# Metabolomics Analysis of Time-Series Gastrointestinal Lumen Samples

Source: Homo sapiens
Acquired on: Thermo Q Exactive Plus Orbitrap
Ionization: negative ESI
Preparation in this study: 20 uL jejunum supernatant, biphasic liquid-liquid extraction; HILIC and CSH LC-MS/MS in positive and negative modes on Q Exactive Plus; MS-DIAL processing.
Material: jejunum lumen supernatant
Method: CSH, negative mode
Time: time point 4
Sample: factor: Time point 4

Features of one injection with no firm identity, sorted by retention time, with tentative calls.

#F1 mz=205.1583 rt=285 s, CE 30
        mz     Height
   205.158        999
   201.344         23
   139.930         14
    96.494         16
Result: Tentative composition C14H21O-. A better scan would help confirm this.

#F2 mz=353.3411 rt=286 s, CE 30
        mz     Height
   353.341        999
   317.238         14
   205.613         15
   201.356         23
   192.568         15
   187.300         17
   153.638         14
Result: Tentative composition C23H45O2-. A better scan would help confirm this.

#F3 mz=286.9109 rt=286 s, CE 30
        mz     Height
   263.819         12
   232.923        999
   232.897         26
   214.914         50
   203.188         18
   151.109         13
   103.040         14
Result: Likely inorganic or metal-containing ion. A better scan would help confirm this.

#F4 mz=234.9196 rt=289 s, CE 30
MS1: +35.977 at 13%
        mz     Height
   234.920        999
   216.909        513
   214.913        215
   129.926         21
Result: Likely inorganic or metal-containing ion. A better scan would help confirm this.

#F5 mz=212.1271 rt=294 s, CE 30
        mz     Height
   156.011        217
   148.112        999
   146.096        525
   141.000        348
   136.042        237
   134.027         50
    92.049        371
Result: Mass differences fit CH2O2 + H2O to 148.112. No confident formula. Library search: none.

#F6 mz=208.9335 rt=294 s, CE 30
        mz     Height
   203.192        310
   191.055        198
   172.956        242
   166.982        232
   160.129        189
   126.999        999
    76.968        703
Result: Tentative composition C7H4Cl3O-. A better scan would help confirm this. Much of the strong signal is not assigned to this ion.

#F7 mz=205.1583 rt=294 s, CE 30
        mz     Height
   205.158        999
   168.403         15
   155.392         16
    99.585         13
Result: Tentative composition C14H21O-. A better scan would help confirm this.

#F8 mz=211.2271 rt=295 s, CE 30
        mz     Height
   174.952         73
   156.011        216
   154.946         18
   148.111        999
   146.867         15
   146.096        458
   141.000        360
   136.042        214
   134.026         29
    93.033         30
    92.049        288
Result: No confident formula. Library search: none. The spectrum may be mixed.
